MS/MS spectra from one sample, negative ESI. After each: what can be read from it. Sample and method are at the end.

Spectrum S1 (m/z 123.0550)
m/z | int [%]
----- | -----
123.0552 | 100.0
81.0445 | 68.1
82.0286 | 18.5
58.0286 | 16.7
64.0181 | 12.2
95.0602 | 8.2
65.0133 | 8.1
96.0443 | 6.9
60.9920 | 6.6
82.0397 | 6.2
Precursor loses HCN to 96.0443, CO to 95.0602, C2H2O to 81.0445. Eluted at 16.2 min. CE 35.

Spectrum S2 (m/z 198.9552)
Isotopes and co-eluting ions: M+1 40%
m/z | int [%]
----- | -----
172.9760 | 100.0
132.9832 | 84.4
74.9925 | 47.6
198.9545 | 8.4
Likely inorganic or metal-containing ion. Eluted at 16.2 min. CE 35.

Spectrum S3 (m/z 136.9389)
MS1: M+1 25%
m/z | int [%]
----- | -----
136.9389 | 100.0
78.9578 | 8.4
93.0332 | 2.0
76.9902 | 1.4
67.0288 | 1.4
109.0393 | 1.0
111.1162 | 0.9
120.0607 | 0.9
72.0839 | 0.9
Likely inorganic or metal-containing ion. This scan alone may not settle the call. Eluted at 16.2 min. CE 35.

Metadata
Acquired on: Q Exactive
Study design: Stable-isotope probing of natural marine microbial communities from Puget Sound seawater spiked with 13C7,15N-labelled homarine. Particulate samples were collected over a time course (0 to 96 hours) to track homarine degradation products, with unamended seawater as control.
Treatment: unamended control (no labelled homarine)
Setting: Puget Sound seawater, 8 m depth, summer
Method: HILIC negative mode DDA
Time: 0 hours
Latitude and longitude as deposited: 48.15 N, 123.01 W
Material: marine particulate matter on filter
Title: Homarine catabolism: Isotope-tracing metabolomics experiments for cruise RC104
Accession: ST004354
